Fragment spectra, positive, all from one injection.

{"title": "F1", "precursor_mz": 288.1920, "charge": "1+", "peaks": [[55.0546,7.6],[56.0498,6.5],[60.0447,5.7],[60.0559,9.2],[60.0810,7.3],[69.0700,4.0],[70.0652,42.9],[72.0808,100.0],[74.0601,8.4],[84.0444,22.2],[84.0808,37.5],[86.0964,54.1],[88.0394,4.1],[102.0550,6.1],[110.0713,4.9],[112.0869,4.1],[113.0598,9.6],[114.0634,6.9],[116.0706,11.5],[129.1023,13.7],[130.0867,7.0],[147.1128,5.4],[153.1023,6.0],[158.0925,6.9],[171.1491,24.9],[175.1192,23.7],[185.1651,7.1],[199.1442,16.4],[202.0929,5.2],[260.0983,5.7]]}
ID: Likely formula C13H25N3O4 ([M+H]+, ion C13H26N3O4+). Observed at 0.7 min.
Assigned peaks: 55.0546 = C4H7+ | 56.0498 = C3H6N+ | 60.0447 = C2H6NO+ | 60.0810 = C3H10N+ | 69.0700 = C5H9+ | 70.0652 = C4H8N+ | 72.0808 = C4H10N+ | 74.0601 = C3H8NO+ | 84.0444 = C4H6NO+ | 84.0808 = C5H10N+ | 86.0964 = C5H12N+ | 88.0394 = C3H6NO2+ | 102.0550 = C4H8NO2+ | 110.0713 = C5H8N3+ | 112.0869 = C5H10N3+ | 113.0598 = C6H9O2+ | 116.0706 = C5H10NO2+ | 129.1023 = C6H13N2O+ | 130.0867 = C6H12NO2+ | 147.1128 = C6H15N2O2+ | 153.1023 = C8H13N2O+ | 158.0925 = C6H12N3O2+ | 171.1491 = C9H19N2O+ | 185.1651 = C10H21N2O+ | 199.1442 = C10H19N2O2+ (loss of C3H7NO2)

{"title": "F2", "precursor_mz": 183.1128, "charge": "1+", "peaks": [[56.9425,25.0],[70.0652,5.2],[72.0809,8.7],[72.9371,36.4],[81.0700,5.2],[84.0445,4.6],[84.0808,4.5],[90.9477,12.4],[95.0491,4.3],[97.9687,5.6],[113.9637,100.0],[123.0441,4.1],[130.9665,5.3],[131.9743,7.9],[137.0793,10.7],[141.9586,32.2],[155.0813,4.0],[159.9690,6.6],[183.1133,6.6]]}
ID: Likely inorganic or metal-containing ion. Observed at 1.1 min.

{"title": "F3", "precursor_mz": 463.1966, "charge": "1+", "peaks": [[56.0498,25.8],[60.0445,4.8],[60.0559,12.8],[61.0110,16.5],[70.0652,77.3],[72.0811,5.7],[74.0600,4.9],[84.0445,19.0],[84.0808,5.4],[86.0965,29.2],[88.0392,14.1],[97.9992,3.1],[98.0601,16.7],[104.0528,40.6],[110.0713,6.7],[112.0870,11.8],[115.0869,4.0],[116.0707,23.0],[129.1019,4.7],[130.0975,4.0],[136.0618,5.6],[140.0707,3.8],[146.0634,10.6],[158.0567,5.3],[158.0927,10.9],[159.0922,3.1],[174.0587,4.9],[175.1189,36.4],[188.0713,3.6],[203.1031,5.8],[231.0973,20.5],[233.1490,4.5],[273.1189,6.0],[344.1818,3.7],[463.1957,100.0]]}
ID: Fragments with one fitting formula: 158.0927 C6H12N3O2+, 136.0618 C5H6N5+, 130.0975 C5H12N3O+, 129.1019 C6H13N2O+, 116.0707 C5H10NO2+, 115.0869 C5H11N2O+, 112.0870 C5H10N3+, 110.0713 C5H8N3+, 98.0601 C5H8NO+, 88.0392 C3H6NO2+, 86.0965 C5H12N+, 84.0808 C5H10N+, 84.0445 C4H6NO+, 74.0600 C3H8NO+, 72.0811 C4H10N+, 70.0652 C4H8N+, 60.0445 C2H6NO+, 56.0498 C3H6N+. Commonly read as 86.0965 (leucine or isoleucine immonium), 84.0445 (glutamate or glutamine fragment), 70.0652 (proline immonium), though other structures fit. Observed at 1.1 min.

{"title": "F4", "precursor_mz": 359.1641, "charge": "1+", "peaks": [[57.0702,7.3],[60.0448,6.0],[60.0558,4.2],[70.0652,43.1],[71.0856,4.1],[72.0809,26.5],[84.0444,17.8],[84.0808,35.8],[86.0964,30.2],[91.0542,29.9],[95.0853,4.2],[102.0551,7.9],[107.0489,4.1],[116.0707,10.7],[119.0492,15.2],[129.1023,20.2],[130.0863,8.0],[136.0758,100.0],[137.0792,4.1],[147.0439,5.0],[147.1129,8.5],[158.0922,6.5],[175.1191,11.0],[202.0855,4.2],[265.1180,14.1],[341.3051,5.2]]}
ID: Fragments with one fitting formula: 158.0922 C6H12N3O2+, 147.1129 C6H15N2O2+, 136.0758 C8H10NO+, 130.0863 C6H12NO2+, 129.1023 C6H13N2O+, 116.0707 C5H10NO2+, 102.0551 C4H8NO2+, 91.0542 C7H7+, 86.0964 C5H12N+, 84.0808 C5H10N+, 84.0444 C4H6NO+, 72.0809 C4H10N+, 70.0652 C4H8N+, 60.0448 C2H6NO+, 57.0702 C4H9+. Commonly read as 136.0758 (tyrosine immonium), 91.0542 (benzyl or tropylium), 86.0964 (leucine or isoleucine immonium), though other structures fit. Formula candidates: C16H27N2O5S+, score 0.08. Observed at 1.3 min.

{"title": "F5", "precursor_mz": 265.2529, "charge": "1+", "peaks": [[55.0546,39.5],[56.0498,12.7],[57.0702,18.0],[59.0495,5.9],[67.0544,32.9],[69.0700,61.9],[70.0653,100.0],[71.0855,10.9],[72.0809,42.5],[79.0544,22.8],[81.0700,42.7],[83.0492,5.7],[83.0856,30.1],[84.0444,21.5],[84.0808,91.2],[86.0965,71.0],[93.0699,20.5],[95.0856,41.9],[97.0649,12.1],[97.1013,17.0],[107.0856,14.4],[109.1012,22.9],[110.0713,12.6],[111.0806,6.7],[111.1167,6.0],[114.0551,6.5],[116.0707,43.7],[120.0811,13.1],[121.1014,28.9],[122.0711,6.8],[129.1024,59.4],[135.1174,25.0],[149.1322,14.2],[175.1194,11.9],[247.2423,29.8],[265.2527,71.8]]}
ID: Precursor loses H2O to 247.2423. Fragments with one fitting formula: 149.1322 C11H17+, 135.1174 C10H15+, 121.1014 C9H13+, 111.1167 C8H15+, 111.0806 C7H11O+, 109.1012 C8H13+, 107.0856 C8H11+, 97.1013 C7H13+, 97.0649 C6H9O+, 95.0856 C7H11+, 93.0699 C7H9+, 83.0856 C6H11+, 83.0492 C5H7O+, 81.0700 C6H9+, 79.0544 C6H7+, 71.0855 C5H11+, 69.0700 C5H9+, 67.0544 C5H7+, 59.0495 C3H7O+, 57.0702 C4H9+, 56.0498 C3H6N+, 55.0546 C4H7+. Observed at 1.6 min.

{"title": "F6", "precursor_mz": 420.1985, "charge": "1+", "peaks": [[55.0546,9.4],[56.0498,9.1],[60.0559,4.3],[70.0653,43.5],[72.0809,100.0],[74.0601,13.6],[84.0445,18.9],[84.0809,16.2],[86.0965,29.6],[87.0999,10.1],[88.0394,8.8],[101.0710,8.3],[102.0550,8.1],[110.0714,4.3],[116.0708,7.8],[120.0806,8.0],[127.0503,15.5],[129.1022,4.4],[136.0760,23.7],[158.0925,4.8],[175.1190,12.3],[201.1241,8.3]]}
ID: Fragments with one fitting formula: 136.0760 C8H10NO+, 127.0503 C5H7N2O2+, 120.0806 C8H10N+, 116.0708 C5H10NO2+, 102.0550 C4H8NO2+, 101.0710 C4H9N2O+, 88.0394 C3H6NO2+, 86.0965 C5H12N+, 84.0809 C5H10N+, 84.0445 C4H6NO+, 74.0601 C3H8NO+, 72.0809 C4H10N+, 70.0653 C4H8N+, 56.0498 C3H6N+, 55.0546 C4H7+. Commonly read as 136.0760 (tyrosine immonium), 86.0965 (leucine or isoleucine immonium), 84.0809 (lysine or pipecolate immonium), though other structures fit. Formula candidates: C18H34N3O4S2+, score 0.09; C17H30N3O9+, score 0.08. Observed at 1.7 min.

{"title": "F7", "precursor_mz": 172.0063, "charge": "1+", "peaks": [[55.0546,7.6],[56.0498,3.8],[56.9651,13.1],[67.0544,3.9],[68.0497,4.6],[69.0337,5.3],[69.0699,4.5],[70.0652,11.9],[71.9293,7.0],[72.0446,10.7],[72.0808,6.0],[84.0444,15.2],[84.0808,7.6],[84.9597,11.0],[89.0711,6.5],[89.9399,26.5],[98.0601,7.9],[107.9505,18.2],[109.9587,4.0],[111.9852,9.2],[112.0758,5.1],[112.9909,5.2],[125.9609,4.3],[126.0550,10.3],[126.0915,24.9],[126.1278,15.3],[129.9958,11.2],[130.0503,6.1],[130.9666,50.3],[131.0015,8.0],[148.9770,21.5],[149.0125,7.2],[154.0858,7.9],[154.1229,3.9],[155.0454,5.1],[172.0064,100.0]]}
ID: Precursor loses C2H2O to 129.9958, C2H4O2 to 111.9852. Fragments with one fitting formula: 84.0444 C4H6NO+, 69.0337 C4H5O+, 68.0497 C4H6N+. Commonly read as 84.0444 (glutamate or glutamine fragment), though other structures fit. Observed at 1.9 min.

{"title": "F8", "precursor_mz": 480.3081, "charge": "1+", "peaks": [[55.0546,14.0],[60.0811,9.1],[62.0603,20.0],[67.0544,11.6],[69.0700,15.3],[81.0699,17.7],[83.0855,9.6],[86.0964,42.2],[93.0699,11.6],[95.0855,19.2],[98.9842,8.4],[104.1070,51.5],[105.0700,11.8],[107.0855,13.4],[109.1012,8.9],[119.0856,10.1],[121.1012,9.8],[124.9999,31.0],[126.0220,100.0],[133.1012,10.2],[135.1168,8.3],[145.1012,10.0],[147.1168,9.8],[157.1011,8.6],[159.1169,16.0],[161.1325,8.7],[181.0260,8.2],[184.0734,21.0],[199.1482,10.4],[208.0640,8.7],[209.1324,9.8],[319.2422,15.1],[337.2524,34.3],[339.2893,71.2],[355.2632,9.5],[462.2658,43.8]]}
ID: Ion formula probably C23H47NO7P+. Observed at 2.9 min.
Assigned peaks: 55.0546 = C4H7+ | 60.0811 = C3H10N+ | 62.0603 = C2H8NO+ | 67.0544 = C5H7+ | 69.0700 = C5H9+ | 81.0699 = C6H9+ | 83.0855 = C6H11+ | 86.0964 = C5H12N+ | 93.0699 = C7H9+ | 95.0855 = C7H11+ | 98.9842 = H4O4P+ | 104.1070 = C5H14NO+ | 105.0700 = C8H9+ | 107.0855 = C8H11+ | 109.1012 = C8H13+ | 119.0856 = C9H11+ | 121.1012 = C9H13+ | 124.9999 = C2H6O4P+ | 133.1012 = C10H13+ | 135.1168 = C10H15+ | 145.1012 = C11H13+ | 147.1168 = C11H15+ | 157.1011 = C12H13+ | 159.1169 = C12H15+ | 161.1325 = C12H17+ | 181.0260 = C5H10O5P+ | 184.0734 = C5H15NO4P+ | 199.1482 = C15H19+ | 209.1324 = C16H17+ | 339.2893 = C21H39O3+

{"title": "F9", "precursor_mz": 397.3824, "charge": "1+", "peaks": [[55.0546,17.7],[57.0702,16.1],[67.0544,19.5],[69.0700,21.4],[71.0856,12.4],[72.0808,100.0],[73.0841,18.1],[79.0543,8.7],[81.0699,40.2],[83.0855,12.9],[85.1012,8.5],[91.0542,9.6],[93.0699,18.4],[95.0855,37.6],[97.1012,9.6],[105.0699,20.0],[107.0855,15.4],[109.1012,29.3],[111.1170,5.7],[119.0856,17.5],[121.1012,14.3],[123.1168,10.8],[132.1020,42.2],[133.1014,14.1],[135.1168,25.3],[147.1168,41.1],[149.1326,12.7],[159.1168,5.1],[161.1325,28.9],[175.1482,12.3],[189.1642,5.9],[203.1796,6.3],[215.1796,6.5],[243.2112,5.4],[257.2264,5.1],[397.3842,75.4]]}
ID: Fragments with one fitting formula: 161.1325 C12H17+, 159.1168 C12H15+, 149.1326 C11H17+, 147.1168 C11H15+, 135.1168 C10H15+, 133.1014 C10H13+, 132.1020 C6H14NO2+, 123.1168 C9H15+, 121.1012 C9H13+, 119.0856 C9H11+, 111.1170 C8H15+, 109.1012 C8H13+, 107.0855 C8H11+, 105.0699 C8H9+, 97.1012 C7H13+, 95.0855 C7H11+, 93.0699 C7H9+, 91.0542 C7H7+, 85.1012 C6H13+, 83.0855 C6H11+, 81.0699 C6H9+, 79.0543 C6H7+, 72.0808 C4H10N+, 71.0856 C5H11+, 69.0700 C5H9+, 67.0544 C5H7+, 57.0702 C4H9+, 55.0546 C4H7+. Observed at 3.4 min.

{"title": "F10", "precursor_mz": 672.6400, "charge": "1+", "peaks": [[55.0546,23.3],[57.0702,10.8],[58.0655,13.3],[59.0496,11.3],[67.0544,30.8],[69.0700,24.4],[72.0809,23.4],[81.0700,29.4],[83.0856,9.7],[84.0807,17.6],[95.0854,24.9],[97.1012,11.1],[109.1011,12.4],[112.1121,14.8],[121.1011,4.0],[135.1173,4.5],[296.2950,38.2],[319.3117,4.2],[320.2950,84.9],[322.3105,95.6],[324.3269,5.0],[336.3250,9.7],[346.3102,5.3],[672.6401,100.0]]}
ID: Ion formula probably C43H82N3O2+. Observed at 3.8 min.
Structure candidates for C43H81N3O2 [M+H]+, most likely first: 0.19 CCCCCC=CCC=CCCCCCCCC(=O)NCCCCNCCCNC(=O)CCCCCCCC=CCCCCCCCC (in silico) | 0.81 other
Assigned peaks: 55.0546 = C4H7+ | 57.0702 = C4H9+ | 58.0655 = C3H8N+ | 59.0496 = C3H7O+ | 67.0544 = C5H7+ | 69.0700 = C5H9+ | 72.0809 = C4H10N+ | 81.0700 = C6H9+ | 83.0856 = C6H11+ | 84.0807 = C5H10N+ | 95.0854 = C7H11+ | 97.1012 = C7H13+ | 109.1011 = C8H13+ | 112.1121 = C7H14N+ | 121.1011 = C9H13+ | 135.1173 = C10H15+ | 296.2950 = C19H38NO+ | 319.3117 = C21H39N2+ | 320.2950 = C21H38NO+ | 322.3105 = C21H40NO+ | 324.3269 = C21H42NO+ | 336.3250 = C22H42NO+ | 346.3102 = C23H40NO+ | 672.6401 = C43H82N3O2+ precursor

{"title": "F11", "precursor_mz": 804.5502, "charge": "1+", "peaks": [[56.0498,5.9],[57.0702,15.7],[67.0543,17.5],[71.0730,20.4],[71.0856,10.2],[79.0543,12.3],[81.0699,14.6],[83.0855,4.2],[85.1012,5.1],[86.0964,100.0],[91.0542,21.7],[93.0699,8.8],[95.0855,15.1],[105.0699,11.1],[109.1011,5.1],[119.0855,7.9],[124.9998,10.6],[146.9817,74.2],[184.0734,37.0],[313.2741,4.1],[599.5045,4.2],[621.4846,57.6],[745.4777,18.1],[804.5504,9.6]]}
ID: Likely formula C44H80NO8P ([M+Na]+, ion C44H80NNaO8P+). Observed at 3.8 min.
Assigned peaks: 56.0498 = C3H6N+ | 57.0702 = C4H9+ | 67.0543 = C5H7+ | 71.0856 = C5H11+ | 79.0543 = C6H7+ | 81.0699 = C6H9+ | 83.0855 = C6H11+ | 85.1012 = C6H13+ | 86.0964 = C5H12N+ | 91.0542 = C7H7+ | 93.0699 = C7H9+ | 95.0855 = C7H11+ | 105.0699 = C8H9+ | 109.1011 = C8H13+ | 119.0855 = C9H11+ | 146.9817 = C2H5NaO4P+ | 313.2741 = C19H37O3+ | 599.5045 = C39H67O4+ | 745.4777 = C41H71NaO8P+ (loss of C3H9N) | 804.5504 = C44H80NNaO8P+ precursor

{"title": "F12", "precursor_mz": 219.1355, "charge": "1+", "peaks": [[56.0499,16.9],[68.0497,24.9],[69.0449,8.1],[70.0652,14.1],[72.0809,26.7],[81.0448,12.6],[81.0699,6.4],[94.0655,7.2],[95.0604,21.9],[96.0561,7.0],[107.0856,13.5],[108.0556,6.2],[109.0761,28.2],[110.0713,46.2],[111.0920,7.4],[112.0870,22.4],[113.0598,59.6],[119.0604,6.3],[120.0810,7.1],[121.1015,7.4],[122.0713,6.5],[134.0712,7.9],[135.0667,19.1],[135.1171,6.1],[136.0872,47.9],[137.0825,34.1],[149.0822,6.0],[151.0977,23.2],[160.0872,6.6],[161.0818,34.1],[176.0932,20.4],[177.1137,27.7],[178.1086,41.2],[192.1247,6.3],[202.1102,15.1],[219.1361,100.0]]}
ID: Ion formula probably C10H15N6+. Observed at 4.6 min.
Assigned peaks: 56.0499 = C3H6N+ | 68.0497 = C4H6N+ | 69.0449 = C3H5N2+ | 70.0652 = C4H8N+ | 72.0809 = C4H10N+ | 81.0448 = C4H5N2+ | 81.0699 = C6H9+ | 94.0655 = C6H8N+ | 95.0604 = C5H7N2+ | 96.0561 = C4H6N3+ | 108.0556 = C5H6N3+ | 109.0761 = C6H9N2+ | 110.0713 = C5H8N3+ | 111.0920 = C6H11N2+ | 112.0870 = C5H10N3+ | 119.0604 = C7H7N2+ | 122.0713 = C6H8N3+ (loss of C4H7N3) | 134.0712 = C7H8N3+ (loss of C3H7N3) | 135.0667 = C6H7N4+ (loss of C4H8N2) | 136.0872 = C7H10N3+ (loss of C3H5N3) | 137.0825 = C6H9N4+ (loss of C4H6N2) | 149.0822 = C7H9N4+ (loss of C3H6N2) | 151.0977 = C7H11N4+ (loss of C3H4N2) | 160.0872 = C9H10N3+ (loss of CH5N3) | 161.0818 = C8H9N4+ (loss of C2H6N2) | 176.0932 = C8H10N5+ (loss of C2H5N) | 178.1086 = C8H12N5+ (loss of C2H3N) | 192.1247 = C9H14N5+ (loss of HCN) | 219.1361 = C10H15N6+ precursor

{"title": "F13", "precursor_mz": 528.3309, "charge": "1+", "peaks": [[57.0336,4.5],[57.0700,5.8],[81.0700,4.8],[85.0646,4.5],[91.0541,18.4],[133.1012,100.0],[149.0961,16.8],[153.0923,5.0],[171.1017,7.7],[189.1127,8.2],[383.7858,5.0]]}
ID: Ion formula probably C31H46NO6+. Observed at 5.0 min.
Assigned peaks: 57.0336 = C3H5O+ | 57.0700 = C4H9+ | 81.0700 = C6H9+ | 85.0646 = C5H9O+ | 91.0541 = C7H7+ | 133.1012 = C10H13+ | 149.0961 = C10H13O+ | 171.1017 = C9H15O3+ | 189.1127 = C9H17O4+

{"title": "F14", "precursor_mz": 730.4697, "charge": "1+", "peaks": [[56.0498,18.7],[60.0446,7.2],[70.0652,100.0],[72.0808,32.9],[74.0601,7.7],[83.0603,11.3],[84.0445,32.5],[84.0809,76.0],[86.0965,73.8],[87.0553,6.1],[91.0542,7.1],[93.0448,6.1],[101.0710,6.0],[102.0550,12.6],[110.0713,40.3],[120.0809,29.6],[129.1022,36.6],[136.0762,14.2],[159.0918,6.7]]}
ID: Fragments with one fitting formula: 159.0918 C10H11N2+, 136.0762 C8H10NO+, 129.1022 C6H13N2O+, 120.0809 C8H10N+, 110.0713 C5H8N3+, 102.0550 C4H8NO2+, 101.0710 C4H9N2O+, 93.0448 C5H5N2+, 91.0542 C7H7+, 87.0553 C3H7N2O+, 86.0965 C5H12N+, 84.0809 C5H10N+, 84.0445 C4H6NO+, 83.0603 C4H7N2+, 74.0601 C3H8NO+, 72.0808 C4H10N+, 70.0652 C4H8N+, 60.0446 C2H6NO+, 56.0498 C3H6N+. Commonly read as 120.0809 (phenylalanine immonium), 110.0713 (histidine immonium), 86.0965 (leucine or isoleucine immonium), though other structures fit. Observed at 6.0 min.

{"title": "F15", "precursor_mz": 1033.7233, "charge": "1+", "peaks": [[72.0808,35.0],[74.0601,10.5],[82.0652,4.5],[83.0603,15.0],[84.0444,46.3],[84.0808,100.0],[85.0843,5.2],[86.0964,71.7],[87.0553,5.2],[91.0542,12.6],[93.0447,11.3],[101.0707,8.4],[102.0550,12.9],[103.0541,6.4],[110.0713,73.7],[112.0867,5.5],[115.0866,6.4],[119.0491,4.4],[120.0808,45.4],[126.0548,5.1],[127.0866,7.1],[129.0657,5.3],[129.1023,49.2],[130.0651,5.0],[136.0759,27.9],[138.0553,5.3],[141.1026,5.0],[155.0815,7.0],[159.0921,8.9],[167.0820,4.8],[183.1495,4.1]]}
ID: Fragments with one fitting formula: 159.0921 C10H11N2+, 155.0815 C7H11N2O2+, 138.0553 C7H8NO2+, 136.0759 C8H10NO+, 130.0651 C9H8N+, 129.1023 C6H13N2O+, 129.0657 C5H9N2O2+, 127.0866 C6H11N2O+, 126.0548 C6H8NO2+, 120.0808 C8H10N+, 115.0866 C5H11N2O+, 112.0867 C5H10N3+, 110.0713 C5H8N3+, 103.0541 C8H7+, 102.0550 C4H8NO2+, 101.0707 C4H9N2O+, 93.0447 C5H5N2+, 91.0542 C7H7+, 87.0553 C3H7N2O+, 86.0964 C5H12N+, 84.0808 C5H10N+, 84.0444 C4H6NO+, 83.0603 C4H7N2+, 74.0601 C3H8NO+, 72.0808 C4H10N+. Commonly read as 136.0759 (tyrosine immonium), 120.0808 (phenylalanine immonium), 110.0713 (histidine immonium), though other structures fit. Observed at 6.1 min.

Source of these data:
Organism or sample type: Mus musculus
MS platform: Q Exactive
Preparation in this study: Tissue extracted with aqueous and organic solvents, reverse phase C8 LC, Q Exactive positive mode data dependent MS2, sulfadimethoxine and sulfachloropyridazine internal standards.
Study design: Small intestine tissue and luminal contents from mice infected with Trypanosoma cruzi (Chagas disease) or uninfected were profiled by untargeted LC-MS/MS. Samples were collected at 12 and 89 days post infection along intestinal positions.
Material: small intestine tissue
Time: 89 days post infection
Distance from anus: 15 cm
Method: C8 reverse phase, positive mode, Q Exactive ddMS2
Health: Chagas disease
Treatment: Trypanosoma cruzi infection
Setting: ileum
Project: Mice GIMap Small-Intestine Positive
MassIVE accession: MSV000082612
